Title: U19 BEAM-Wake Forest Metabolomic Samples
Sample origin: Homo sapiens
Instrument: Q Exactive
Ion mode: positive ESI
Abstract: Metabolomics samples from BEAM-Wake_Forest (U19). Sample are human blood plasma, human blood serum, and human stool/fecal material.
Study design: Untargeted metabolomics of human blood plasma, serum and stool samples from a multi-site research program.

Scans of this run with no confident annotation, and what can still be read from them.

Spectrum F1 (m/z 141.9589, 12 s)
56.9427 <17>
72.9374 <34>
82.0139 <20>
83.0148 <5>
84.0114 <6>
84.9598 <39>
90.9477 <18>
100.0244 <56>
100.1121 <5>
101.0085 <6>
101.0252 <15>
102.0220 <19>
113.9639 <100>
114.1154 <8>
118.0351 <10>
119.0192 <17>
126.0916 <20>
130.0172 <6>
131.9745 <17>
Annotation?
Reads as iron adduct ion (FeC3H4NO2+). This scan alone may not settle the call. Estimated probability 0.95.

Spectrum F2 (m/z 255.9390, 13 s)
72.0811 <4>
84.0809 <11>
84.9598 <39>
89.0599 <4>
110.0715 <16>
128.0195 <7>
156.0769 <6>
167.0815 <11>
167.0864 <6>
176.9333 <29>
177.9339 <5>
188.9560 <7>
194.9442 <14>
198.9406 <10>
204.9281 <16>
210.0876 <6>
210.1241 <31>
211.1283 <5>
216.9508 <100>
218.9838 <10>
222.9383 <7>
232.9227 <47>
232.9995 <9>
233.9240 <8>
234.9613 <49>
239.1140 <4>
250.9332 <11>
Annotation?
Reads as inorganic or metal-containing ion. Estimated probability 0.80.

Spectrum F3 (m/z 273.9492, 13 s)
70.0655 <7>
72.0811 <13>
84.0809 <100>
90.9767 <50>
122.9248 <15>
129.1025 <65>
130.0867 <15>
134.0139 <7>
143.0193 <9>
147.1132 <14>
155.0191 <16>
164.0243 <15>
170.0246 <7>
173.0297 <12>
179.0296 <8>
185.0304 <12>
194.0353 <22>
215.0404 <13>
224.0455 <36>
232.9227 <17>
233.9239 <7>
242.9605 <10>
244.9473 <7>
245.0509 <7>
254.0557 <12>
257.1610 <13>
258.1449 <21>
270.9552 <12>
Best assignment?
Reads as inorganic or metal-containing ion. This scan alone may not settle the call. Estimated probability 0.78.

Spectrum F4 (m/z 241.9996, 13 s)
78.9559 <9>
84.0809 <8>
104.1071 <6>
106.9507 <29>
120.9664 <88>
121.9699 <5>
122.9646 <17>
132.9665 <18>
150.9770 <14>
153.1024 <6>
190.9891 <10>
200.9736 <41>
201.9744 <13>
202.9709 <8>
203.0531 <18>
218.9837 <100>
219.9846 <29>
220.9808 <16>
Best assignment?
Reads as inorganic or metal-containing ion. Estimated probability 0.80.

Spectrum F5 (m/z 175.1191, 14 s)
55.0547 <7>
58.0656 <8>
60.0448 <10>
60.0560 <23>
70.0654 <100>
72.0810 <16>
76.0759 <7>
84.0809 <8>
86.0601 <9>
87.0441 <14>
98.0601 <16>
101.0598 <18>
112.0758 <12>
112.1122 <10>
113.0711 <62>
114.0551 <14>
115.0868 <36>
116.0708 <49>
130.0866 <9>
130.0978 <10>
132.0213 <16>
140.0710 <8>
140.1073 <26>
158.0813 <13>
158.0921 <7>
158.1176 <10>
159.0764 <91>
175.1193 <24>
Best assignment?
[M+H]+ of C6H14N4O2, probably Arginine, NC(N)=NCCCC(N)C(=O)O. Likely class: Carboxylic acids and derivatives. Estimated probability 0.85.
Fragment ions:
175.1193 C6H15N4O2+ (precursor)
158.0921 C6H12N3O2+ loss of NH3
130.0978 C5H12N3O+ loss of CH3NO
116.0708 C5H10NO2+ (*CCCC(N)C(=O)O)
115.0868 C5H11N2O+ loss of CH4N2O
114.0551 C5H8NO2+ loss of CH7N3
113.0711 C5H9N2O+ loss of CH6N2O
98.0601 C5H8NO+ loss of CH7N3O
87.0441 C4H7O2+ loss of C2H8N4
86.0601 C4H8NO+ loss of C2H7N3O
84.0809 C5H10N+ loss of CH5N3O2
76.0759 C3H10NO+ loss of C3H5N3O
72.0810 C4H10N+
70.0654 C4H8N+
60.0448 C2H6NO+
58.0656 C3H8N+
55.0547 C4H7+
Ranked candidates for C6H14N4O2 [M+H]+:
0.85 Arginine, NC(N)=NCCCC(N)C(=O)O
0.15 not listed

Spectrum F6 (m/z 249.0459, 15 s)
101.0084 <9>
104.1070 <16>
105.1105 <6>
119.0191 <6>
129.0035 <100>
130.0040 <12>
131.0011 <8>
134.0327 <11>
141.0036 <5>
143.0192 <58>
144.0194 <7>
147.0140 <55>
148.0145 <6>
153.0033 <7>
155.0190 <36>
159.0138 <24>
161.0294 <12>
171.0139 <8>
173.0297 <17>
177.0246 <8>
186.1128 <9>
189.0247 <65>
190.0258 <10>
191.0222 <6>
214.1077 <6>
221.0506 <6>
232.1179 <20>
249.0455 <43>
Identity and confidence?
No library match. No formula scored well. Losses from the precursor: C2H4O2 to 189.0247.

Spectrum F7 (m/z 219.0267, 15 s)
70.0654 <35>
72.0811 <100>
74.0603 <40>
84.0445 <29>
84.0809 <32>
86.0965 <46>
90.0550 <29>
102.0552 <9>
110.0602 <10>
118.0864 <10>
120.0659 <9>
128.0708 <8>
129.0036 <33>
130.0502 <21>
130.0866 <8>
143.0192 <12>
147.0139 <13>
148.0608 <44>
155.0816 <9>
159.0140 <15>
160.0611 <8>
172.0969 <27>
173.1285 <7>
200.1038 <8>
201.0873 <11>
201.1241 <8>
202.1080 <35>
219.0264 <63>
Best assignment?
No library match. No formula scored well. By mass alone: 130.0502 C5H8NO3+, 102.0552 C4H8NO2+, 90.0550 C3H8NO2+, 84.0445 C4H6NO+, 74.0603 C3H8NO+, 70.0654 C4H8N+. Commonly read as 84.0445 (glutamate or glutamine fragment), 70.0654 (proline immonium), though other structures fit.

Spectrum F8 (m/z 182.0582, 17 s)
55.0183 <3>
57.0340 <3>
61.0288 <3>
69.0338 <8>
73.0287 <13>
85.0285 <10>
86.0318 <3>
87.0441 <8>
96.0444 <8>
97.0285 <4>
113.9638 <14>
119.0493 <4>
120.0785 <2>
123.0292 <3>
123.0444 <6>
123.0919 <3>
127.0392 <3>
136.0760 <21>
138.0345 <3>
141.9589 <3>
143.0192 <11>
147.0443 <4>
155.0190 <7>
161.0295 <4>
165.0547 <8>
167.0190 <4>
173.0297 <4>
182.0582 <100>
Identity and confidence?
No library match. No formula scored well. By mass alone: 127.0392 C6H7O3+, 123.0444 C7H7O2+, 87.0441 C4H7O2+, 73.0287 C3H5O2+, 69.0338 C4H5O+, 61.0288 C2H5O2+, 57.0340 C3H5O+, 55.0183 C3H3O+.

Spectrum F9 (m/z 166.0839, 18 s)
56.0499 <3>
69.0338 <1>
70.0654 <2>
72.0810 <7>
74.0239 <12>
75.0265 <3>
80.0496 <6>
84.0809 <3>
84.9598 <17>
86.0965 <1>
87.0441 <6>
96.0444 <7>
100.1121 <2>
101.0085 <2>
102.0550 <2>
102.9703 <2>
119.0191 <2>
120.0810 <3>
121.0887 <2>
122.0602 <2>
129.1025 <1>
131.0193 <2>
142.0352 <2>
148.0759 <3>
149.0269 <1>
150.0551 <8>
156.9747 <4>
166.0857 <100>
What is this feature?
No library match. No formula scored well. By mass alone: 122.0602 C7H8NO+, 102.0550 C4H8NO2+, 96.0444 C5H6NO+, 87.0441 C4H7O2+, 86.0965 C5H12N+, 84.0809 C5H10N+, 74.0239 C2H4NO2+, 72.0810 C4H10N+, 70.0654 C4H8N+, 69.0338 C4H5O+, 56.0499 C3H6N+. Commonly read as 84.0809 (lysine or pipecolate immonium), though other structures fit.

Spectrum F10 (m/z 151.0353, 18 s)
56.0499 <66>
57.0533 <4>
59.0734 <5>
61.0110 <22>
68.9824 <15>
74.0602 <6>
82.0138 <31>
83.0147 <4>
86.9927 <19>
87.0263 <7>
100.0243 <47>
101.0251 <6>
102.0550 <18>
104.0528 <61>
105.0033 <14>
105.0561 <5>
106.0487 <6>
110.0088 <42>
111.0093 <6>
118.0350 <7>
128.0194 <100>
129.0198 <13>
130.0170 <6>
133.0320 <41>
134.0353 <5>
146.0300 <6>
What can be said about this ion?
Reads as magnesium adduct ion (MgC5H7N2O2+). This scan alone may not settle the call. Estimated probability 0.77.

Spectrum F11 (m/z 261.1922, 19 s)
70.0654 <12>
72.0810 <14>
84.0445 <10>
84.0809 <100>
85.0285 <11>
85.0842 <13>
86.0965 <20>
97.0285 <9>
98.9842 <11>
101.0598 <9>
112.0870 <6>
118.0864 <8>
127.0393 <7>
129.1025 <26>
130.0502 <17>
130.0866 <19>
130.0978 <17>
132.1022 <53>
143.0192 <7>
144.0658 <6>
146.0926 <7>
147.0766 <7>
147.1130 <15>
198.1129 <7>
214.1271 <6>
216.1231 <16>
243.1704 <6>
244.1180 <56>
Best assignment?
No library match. No formula scored well. By mass alone: 147.1130 C6H15N2O2+, 147.0766 C5H11N2O3+, 146.0926 C5H12N3O2+, 144.0658 C6H10NO3+, 132.1022 C6H14NO2+, 130.0978 C5H12N3O+, 130.0866 C6H12NO2+, 130.0502 C5H8NO3+, 129.1025 C6H13N2O+, 118.0864 C5H12NO2+, 112.0870 C5H10N3+, 86.0965 C5H12N+, 84.0809 C5H10N+, 84.0445 C4H6NO+, 72.0810 C4H10N+, 70.0654 C4H8N+. Commonly read as 86.0965 (leucine or isoleucine immonium), 84.0809 (lysine or pipecolate immonium), though other structures fit.

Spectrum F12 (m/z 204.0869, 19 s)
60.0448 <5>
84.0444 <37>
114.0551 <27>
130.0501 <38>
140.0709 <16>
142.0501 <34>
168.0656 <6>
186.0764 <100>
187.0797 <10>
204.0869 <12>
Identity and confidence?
Likely formula C8H13NO5 ([M+H]+, ion C8H14NO5+). Likely class: Carboxylic acids and derivatives. Estimated probability 0.85.
Fragment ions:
204.0869 C8H14NO5+ (precursor)
186.0764 C8H12NO4+ loss of H2O
168.0656 C8H10NO3+ loss of 2 H2O
142.0501 C6H8NO3+ loss of C2H6O2
140.0709 C7H10NO2+ loss of CH2O2 + H2O
130.0501 C5H8NO3+ loss of C3H6O2
114.0551 C5H8NO2+ loss of C3H6O3
84.0444 C4H6NO+
60.0448 C2H6NO+

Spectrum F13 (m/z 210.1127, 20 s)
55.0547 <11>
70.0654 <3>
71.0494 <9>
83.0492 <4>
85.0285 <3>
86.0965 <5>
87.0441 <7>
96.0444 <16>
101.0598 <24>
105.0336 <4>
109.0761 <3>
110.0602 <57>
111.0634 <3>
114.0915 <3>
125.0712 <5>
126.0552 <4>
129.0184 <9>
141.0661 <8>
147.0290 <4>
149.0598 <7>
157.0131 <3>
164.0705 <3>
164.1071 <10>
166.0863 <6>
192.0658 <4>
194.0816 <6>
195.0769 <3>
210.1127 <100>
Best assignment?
Likely formula C11H15NO3 ([M+H]+, ion C11H16NO3+). Estimated probability 0.78.
Fragment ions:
210.1127 C11H16NO3+ (precursor)
194.0816 C10H12NO3+ loss of CH4
166.0863 C9H12NO2+ loss of C2H4O
164.1071 C10H14NO+ loss of CH2O2
164.0705 C9H10NO2+ loss of C2H6O
149.0598 C9H9O2+ loss of C2H7NO
126.0552 C6H8NO2+ loss of C5H8O
114.0915 C6H12NO+ loss of C5H4O2
110.0602 C6H8NO+
105.0336 C7H5O+
101.0598 C5H9O2+
96.0444 C5H6NO+
87.0441 C4H7O2+
86.0965 C5H12N+
85.0285 C4H5O2+
83.0492 C5H7O+
71.0494 C4H7O+
70.0654 C4H8N+
55.0547 C4H7+

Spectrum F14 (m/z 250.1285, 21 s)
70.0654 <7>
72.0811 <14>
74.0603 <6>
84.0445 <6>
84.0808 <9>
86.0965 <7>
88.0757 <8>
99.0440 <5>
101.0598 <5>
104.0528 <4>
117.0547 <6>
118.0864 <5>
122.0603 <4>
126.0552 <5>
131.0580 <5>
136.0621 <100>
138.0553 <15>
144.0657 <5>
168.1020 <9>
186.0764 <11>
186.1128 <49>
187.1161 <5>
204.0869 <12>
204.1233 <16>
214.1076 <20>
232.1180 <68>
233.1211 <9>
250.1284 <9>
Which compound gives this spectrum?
Likely formula C10H19NO6 ([M+H]+, ion C10H20NO6+). Estimated probability 0.91.
Fragment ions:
250.1284 C10H20NO6+ (precursor)
232.1180 C10H18NO5+ loss of H2O
214.1076 C10H16NO4+ loss of 2 H2O
204.1233 C9H18NO4+ loss of CH2O2
204.0869 C8H14NO5+ loss of C2H6O
186.1128 C9H16NO3+ loss of CH2O2 + H2O
186.0764 C8H12NO4+ loss of C2H8O2
168.1020 C9H14NO2+ loss of CH6O4
144.0657 C6H10NO3+
138.0553 C7H8NO2+
126.0552 C6H8NO2+
122.0603 C7H8NO+
118.0864 C5H12NO2+
117.0547 C5H9O3+
101.0598 C5H9O2+
99.0440 C5H7O2+
88.0757 C4H10NO+
86.0965 C5H12N+
84.0808 C5H10N+
84.0445 C4H6NO+
74.0603 C3H8NO+
72.0811 C4H10N+
70.0654 C4H8N+
Ranked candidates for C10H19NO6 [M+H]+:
0.20 CC(C)C(NCC(=O)C(O)C(O)CO)C(=O)O
0.06 CC(C)C(NCC1(O)OCC(O)C1O)C(=O)O (in silico)
0.74 not listed

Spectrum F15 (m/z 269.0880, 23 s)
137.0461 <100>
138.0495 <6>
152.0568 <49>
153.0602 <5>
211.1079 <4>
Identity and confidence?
[M+H]+ of C10H12N4O5, probably Inosine, O=c1nc[nH]c2c1ncn2C1OC(CO)C(O)C1O. Estimated probability 0.78.
Fragment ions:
137.0461 C5H5N4O+ (*n1cnc2c(=O)nc[nH]c21)
Ranked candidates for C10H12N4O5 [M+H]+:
0.78 Inosine, O=c1nc[nH]c2c1ncn2C1OC(CO)C(O)C1O
0.04 Allopurinol riboside, OCC1OC(n2ncc3c(O)ncnc32)C(O)C1O
0.18 not listed

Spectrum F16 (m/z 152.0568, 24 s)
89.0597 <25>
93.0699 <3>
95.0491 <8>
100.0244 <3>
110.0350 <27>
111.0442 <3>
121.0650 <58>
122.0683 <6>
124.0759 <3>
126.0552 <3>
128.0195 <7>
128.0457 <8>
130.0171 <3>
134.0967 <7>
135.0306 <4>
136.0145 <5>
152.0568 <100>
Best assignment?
The ion is C5H6N5O+.

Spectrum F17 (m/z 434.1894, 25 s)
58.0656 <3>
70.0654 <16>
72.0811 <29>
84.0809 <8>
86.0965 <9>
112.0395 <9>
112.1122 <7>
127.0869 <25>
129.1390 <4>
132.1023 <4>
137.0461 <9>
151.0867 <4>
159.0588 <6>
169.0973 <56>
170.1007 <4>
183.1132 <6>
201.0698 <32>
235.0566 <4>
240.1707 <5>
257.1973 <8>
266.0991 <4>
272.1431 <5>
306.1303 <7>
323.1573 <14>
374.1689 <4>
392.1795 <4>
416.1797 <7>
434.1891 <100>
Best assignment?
Likely formula C17H31N5O4S2 ([M+H]+, ion C17H32N5O4S2+). Estimated probability 0.86.
Fragment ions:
434.1891 C17H32N5O4S2+ (precursor)
416.1797 C17H30N5O3S2+ loss of H2O
392.1795 C15H30N5O3S2+ loss of C2H2O
374.1689 C15H28N5O2S2+ loss of C2H4O2
323.1573 C12H27N4O2S2+
306.1303 C12H24N3O2S2+
272.1431 C12H22N3O2S+
266.0991 C9H20N3O2S2+
257.1973 C12H25N4O2+
240.1707 C12H22N3O2+
235.0566 C8H15N2O2S2+
183.1132 C9H15N2O2+
169.0973 C8H13N2O2+
159.0588 C6H11N2OS+
151.0867 C8H11N2O+
132.1023 C6H14NO2+
129.1390 C7H17N2+
127.0869 C6H11N2O+
112.1122 C7H14N+
112.0395 C5H6NO2+
86.0965 C5H12N+
84.0809 C5H10N+
72.0811 C4H10N+
70.0654 C4H8N+
58.0656 C3H8N+

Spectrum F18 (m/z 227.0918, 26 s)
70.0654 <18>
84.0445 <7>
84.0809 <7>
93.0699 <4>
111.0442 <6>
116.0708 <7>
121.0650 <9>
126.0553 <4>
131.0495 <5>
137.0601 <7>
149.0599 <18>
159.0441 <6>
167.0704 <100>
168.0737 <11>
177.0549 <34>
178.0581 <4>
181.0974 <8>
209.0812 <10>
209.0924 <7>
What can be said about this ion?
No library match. No formula scored well. Losses from the precursor: C2H4O2 to 167.0704. By mass alone: 137.0601 C8H9O2+, 121.0650 C8H9O+, 116.0708 C5H10NO2+, 111.0442 C6H7O2+, 84.0809 C5H10N+, 84.0445 C4H6NO+, 70.0654 C4H8N+. Commonly read as 70.0654 (proline immonium), though other structures fit.

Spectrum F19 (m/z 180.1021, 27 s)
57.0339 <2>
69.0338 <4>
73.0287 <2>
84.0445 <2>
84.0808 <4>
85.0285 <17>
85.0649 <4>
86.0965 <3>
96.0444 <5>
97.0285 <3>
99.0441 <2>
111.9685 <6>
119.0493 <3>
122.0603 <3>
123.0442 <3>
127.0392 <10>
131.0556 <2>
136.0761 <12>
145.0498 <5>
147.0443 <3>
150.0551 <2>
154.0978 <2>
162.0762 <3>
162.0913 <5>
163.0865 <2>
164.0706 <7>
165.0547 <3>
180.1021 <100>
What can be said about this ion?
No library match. No formula scored well. Losses from the precursor: H2O to 162.0913. By mass alone: 136.0761 C8H10NO+, 123.0442 C7H7O2+, 122.0603 C7H8NO+, 99.0441 C5H7O2+, 97.0285 C5H5O2+, 96.0444 C5H6NO+, 86.0965 C5H12N+, 85.0649 C5H9O+, 85.0285 C4H5O2+, 84.0808 C5H10N+, 84.0445 C4H6NO+, 73.0287 C3H5O2+, 69.0338 C4H5O+, 57.0339 C3H5O+. Commonly read as 136.0761 (tyrosine immonium), 86.0965 (leucine or isoleucine immonium), 84.0808 (lysine or pipecolate immonium), though other structures fit.
